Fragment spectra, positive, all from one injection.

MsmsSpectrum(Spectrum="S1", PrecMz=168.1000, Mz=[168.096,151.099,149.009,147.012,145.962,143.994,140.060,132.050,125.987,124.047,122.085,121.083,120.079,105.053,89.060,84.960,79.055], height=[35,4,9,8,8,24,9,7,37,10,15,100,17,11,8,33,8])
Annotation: Tentative composition C7H15NNaO2+. This ion alone may not settle the call. Much of the strong signal is not assigned to this ion. Elutes at 0.7 min.

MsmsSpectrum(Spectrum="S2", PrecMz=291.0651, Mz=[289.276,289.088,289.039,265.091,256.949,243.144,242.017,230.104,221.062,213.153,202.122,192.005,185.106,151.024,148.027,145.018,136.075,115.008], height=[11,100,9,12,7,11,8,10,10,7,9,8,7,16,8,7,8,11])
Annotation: Small ions: 136.075 C8H10NO+. Elutes at 1.8 min.

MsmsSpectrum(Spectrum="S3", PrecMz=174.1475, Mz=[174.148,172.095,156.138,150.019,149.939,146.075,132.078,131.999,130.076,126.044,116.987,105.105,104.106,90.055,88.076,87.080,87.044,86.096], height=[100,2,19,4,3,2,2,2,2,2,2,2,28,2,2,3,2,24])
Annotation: Small ions: 156.138 C9H18NO+, 104.106 C5H14NO+, 90.055 C3H8NO2+, 88.076 C4H10NO+, 87.080 C5H11O+, 87.044 C4H7O2+, 86.096 C5H12N+. Elutes at 2.2 min.

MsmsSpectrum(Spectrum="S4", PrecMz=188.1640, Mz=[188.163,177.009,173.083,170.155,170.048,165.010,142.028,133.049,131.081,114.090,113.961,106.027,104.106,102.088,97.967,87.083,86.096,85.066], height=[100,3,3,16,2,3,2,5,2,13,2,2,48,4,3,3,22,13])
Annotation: Tentative composition C10H22NO2+. This scan alone may not settle the call. Confidence 0.77. Elutes at 2.7 min.
Assigned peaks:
- 188.163 C10H22NO2+ (precursor)
- 114.090 C6H12NO+ (loss of C4H10O)
- 104.106 C5H14NO+ (loss of C5H8O)
- 86.096 C5H12N+ (loss of C5H10O2)

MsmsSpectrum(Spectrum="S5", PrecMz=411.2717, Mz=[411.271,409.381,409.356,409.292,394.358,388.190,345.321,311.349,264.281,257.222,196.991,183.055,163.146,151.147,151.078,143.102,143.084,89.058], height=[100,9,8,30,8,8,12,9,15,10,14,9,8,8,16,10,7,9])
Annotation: Small ions: 151.147 C11H19+, 143.084 C11H11+. Elutes at 7.6 min.

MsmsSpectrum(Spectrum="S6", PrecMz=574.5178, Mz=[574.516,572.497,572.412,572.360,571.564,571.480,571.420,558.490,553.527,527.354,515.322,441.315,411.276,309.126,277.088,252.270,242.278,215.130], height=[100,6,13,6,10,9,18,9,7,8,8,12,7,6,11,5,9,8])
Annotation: Ion formula C35H69NNaO3+; adduct and structure open. This ion alone may not settle the call. Elutes at 10.1 min.

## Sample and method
Species: Homo sapiens
Mass spectrometer: maXis
Study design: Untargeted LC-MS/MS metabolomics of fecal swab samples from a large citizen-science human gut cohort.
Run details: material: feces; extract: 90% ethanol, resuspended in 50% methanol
Study: AmericanGut3K dataset
